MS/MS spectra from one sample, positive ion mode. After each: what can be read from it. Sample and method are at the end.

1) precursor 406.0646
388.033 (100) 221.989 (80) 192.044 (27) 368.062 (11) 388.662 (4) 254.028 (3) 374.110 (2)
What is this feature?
Ion formula C16H15F2N3NaO4S+; adduct and structure open. A better scan would help confirm this. (p = 0.98). Retention 2.9 min.

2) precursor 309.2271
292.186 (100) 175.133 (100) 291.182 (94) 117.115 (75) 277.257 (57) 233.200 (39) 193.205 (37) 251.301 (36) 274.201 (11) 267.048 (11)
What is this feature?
Ion formula probably C15H33O6+. A better scan would help confirm this. Some main peaks are unassigned, so the spectrum may be mixed. Retention 3.0 min.

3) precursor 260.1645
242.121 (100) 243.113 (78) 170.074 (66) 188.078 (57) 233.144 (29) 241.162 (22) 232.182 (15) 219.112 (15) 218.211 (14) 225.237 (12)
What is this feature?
Ion formula probably C16H22NO2+. A better scan would help confirm this. Some main peaks are unassigned, so the spectrum may be mixed. Retention 3.2 min.

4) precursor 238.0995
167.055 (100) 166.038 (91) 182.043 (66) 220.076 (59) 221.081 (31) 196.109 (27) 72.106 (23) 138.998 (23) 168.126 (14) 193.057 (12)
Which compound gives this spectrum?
Ion formula probably C13H17ClNO+. Another ion of the same compound would help confirm this. Some main peaks are unassigned, so the spectrum may be mixed. Retention 3.4 min.

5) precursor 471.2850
471.285 (100)[C27H39N2O5+ precursor] 181.086 (75)[C10H13O3+] 291.207 (71)[C17H27N2O2+] 303.206 (5)[C18H27N2O2+] 260.164 (3) 304.210 (3)
Which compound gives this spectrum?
Ion formula probably C27H39N2O5+. Likely class: Benzene and substituted derivatives. (p = 0.53). Retention 3.4 min.

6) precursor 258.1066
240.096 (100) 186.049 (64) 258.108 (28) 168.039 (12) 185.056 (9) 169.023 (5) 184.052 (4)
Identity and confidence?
Ion formula probably C13H19ClNO2+. What was isolated is the M+2 isotope of that ion. Retention 3.5 min.

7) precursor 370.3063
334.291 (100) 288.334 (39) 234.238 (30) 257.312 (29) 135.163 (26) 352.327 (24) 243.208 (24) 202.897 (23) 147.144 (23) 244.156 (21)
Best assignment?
No confident formula. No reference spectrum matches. Retention 4.0 min.

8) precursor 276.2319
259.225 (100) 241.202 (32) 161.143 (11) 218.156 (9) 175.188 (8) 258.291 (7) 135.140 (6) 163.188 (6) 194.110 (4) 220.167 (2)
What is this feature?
Ion formula C18H30NO+; adduct and structure open. A better scan would help confirm this. Some main peaks are unassigned, so the spectrum may be mixed. Retention 4.4 min.

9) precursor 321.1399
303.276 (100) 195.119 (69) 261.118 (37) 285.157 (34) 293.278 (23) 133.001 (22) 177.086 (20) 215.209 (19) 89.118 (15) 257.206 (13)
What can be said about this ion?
No confident formula. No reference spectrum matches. Retention 4.8 min.

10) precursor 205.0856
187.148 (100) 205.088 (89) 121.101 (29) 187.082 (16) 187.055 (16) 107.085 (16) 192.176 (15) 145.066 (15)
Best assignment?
Ion formula probably C12H13O3+. A better scan would help confirm this. Retention 5.0 min.

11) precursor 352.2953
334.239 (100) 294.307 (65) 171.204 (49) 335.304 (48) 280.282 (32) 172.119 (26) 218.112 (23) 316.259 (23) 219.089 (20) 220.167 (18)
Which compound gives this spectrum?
Ion formula probably C20H38N3O2+. A better scan would help confirm this. Some main peaks are unassigned, so the spectrum may be mixed. Retention 5.6 min.

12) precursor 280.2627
280.263 (100)[C18H34NO+ precursor] 263.237 (87)[C18H31O+ (NH3 lost)] 245.226 (69)[C18H29+ (H2O + NH3 lost)] 95.085 (18)[C7H11+] 109.101 (17)[C8H13+] 123.117 (13)[C9H15+] 149.132 (10)[C11H17+] 161.132 (10) 135.117 (10)[C10H15+] 179.179 (10)[C13H23+]
Annotation?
C18H34NO+; most likely C18H33NO as [M+H]+. No structure assigned. (p = 0.88). Retention 6.0 min.

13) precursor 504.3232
375.172 (100)[C21H28O4P+] 431.234 (67)[C25H36O4P+ (C4H11N lost)] 487.297 (20)[C29H44O4P+ (NH3 lost)] 319.109 (6)[C17H20O4P+]
Annotation?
Ion formula probably C29H47NO4P+. (p = 0.59). Retention 6.2 min.
Candidates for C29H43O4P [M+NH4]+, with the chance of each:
CC(C)(C)c1cc2c(c(C(C)(C)C)c1)OP(=O)(O)Oc1c(cc(C(C)(C)C)cc1C(C)(C)C)C2 47%
something else 53%

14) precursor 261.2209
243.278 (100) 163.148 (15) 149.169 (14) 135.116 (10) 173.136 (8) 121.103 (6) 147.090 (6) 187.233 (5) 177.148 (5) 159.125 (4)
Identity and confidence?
Small ions: 163.148 C12H19+, 135.116 C10H15+. No confident formula. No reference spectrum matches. Retention 7.4 min.

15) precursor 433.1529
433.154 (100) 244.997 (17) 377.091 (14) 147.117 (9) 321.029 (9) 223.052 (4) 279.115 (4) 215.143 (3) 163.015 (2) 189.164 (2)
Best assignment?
Precursor loses C4H8 to 377.091. Small ions: 147.117 C11H15+. Candidate ion formulas, none certain: C19H31O7P2+ (score 0.45, explains 96%); C24H27NaO4P+ (score 0.14, explains 100%). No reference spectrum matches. Retention 7.5 min.

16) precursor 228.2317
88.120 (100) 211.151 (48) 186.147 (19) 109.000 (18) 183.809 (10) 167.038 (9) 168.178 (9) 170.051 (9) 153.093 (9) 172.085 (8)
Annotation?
Ion formula probably C14H30NO+. A better scan would help confirm this. Some main peaks are unassigned, so the spectrum may be mixed. Retention 7.6 min.

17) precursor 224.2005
224.201 (100)[C14H26NO+ precursor] 207.174 (47)[C14H23O+ (NH3 lost)] 189.164 (46)[C14H21+ (H2O + NH3 lost)] 109.101 (11)[C8H13+] 95.085 (7)[C7H11+] 123.117 (7)[C9H15+] 128.107 (6)[C7H14NO+ (C7H12 lost)] 165.164 (5)[C12H21+ (C2H5NO lost)] 114.091 (5)[C6H12NO+] 133.101 (5)
What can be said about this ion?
A weak lead: FA 14:2 amide, C14H25NO, [M+H]+. (p = 0.72). Retention 8.2 min.

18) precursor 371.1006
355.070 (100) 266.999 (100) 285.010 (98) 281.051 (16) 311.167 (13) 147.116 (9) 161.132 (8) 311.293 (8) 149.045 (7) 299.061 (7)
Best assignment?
Small ions: 161.132 C12H17+, 147.116 C11H15+. No confident formula. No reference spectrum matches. Retention 8.7 min.

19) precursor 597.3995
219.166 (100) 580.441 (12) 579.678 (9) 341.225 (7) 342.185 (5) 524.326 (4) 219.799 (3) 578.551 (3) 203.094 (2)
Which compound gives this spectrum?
Ion formula probably C34H53N4O5+. Another ion of the same compound would help confirm this. Some main peaks are unassigned, so the spectrum may be mixed. Retention 9.3 min.

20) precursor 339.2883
339.289 (100)[C21H39O3+ precursor] 95.085 (12)[C7H11+] 265.252 (11)[C18H33O+ (C3H6O2 lost)] 135.117 (10)[C10H15+] 121.101 (10)[C9H13+] 97.101 (10)[C7H13+] 109.101 (8)[C8H13+] 247.242 (7)[C18H31+ (C3H8O3 lost)] 149.132 (6)[C11H17+] 111.117 (4)[C8H15+]
Annotation?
C21H39O3+; most likely C21H40O4 as [M+H-H2O]+. No structure assigned. (p = 0.84). Retention 9.6 min.

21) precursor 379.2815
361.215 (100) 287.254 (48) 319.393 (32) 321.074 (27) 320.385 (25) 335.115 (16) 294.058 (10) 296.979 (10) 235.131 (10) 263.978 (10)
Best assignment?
Ion formula probably C21H40NaO4+. Another ion of the same compound would help confirm this. Retention 10.1 min.

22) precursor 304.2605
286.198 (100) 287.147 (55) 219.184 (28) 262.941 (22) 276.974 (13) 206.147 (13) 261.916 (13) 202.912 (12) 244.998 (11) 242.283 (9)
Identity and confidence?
Ion formula C18H35NNaO+; adduct and structure open. Another ion of the same compound would help confirm this. Retention 10.1 min.

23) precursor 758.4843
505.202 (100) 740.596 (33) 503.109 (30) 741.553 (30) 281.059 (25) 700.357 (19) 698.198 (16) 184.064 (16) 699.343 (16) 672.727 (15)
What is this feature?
Ion formula probably C44H64N5O6+. Another ion of the same compound would help confirm this. Some main peaks are unassigned, so the spectrum may be mixed. Retention 10.6 min.

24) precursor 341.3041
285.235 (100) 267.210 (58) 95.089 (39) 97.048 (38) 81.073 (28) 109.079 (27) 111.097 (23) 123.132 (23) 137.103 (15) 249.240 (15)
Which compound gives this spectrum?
Ion formula probably C21H41O3+. This spectrum alone may not be enough to confirm it. Some main peaks are unassigned, so the spectrum may be mixed. Retention 11.7 min.

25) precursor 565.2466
509.185 (100)[C25H35O7P2+ (C4H8 lost)] 223.052 (70)[C11H12O3P+] 453.123 (60)[C21H27O7P2+] 279.114 (60)[C15H20O3P+] 271.206 (35)[C19H27O+] 565.248 (32)[C29H43O7P2+ precursor] 215.143 (32)[C15H19O+] 335.177 (17)[C19H28O3P+] 397.060 (12)[C17H19O7P2+] 377.091 (10)[C15H23O7P2+]
What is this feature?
Ion formula probably C29H43O7P2+. (p = 0.58). Retention 12.0 min.

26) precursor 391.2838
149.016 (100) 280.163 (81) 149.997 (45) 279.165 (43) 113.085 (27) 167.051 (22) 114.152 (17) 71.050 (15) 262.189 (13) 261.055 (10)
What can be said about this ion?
Ion formula probably C24H39O4+. Some main peaks are unassigned, so the spectrum may be mixed. Retention 12.7 min.

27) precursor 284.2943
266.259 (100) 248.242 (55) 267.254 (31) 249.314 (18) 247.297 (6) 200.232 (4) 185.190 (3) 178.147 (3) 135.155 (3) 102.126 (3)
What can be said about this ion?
Ion formula C18H38NO+; adduct and structure open. Retention 12.8 min.

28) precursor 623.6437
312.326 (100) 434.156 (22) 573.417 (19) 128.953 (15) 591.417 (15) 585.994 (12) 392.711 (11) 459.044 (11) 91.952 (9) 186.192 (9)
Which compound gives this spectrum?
Ion formula probably C40H83N2O2+. Retention 13.7 min.

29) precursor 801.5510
219.193 (100) 784.547 (27)[C48H72N4O5+•] 783.666 (10) 728.386 (9) 203.116 (6) 560.198 (3)
Which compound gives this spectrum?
C48H73N4O6+; most likely C48H69N3O6 as [M+NH4]+. No structure assigned. Another ion of the same compound would help confirm this. (p = 0.75). Retention 14.2 min.

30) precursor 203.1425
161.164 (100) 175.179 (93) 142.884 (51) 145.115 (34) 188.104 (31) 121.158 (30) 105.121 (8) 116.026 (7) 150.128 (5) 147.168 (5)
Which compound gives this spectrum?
No confident formula. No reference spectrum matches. Retention 14.3 min.

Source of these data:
Species: Homo sapiens
Preparation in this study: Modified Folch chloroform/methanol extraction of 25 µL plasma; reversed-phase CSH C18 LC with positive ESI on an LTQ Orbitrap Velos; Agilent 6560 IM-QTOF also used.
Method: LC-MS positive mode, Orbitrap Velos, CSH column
Material: plasma
Extract: modified Folch chloroform/methanol
Data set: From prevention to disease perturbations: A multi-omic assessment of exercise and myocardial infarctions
